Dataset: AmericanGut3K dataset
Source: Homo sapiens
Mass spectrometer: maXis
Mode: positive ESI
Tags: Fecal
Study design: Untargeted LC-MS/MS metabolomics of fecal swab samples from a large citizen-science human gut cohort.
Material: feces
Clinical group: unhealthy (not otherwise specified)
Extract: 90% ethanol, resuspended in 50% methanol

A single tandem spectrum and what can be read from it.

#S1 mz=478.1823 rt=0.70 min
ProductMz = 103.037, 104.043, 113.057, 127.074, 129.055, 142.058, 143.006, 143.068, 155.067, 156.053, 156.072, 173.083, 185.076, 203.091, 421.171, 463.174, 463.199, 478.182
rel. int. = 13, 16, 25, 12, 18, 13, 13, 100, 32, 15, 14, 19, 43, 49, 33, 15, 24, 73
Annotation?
Small ions: 129.055 C6H9O3+.
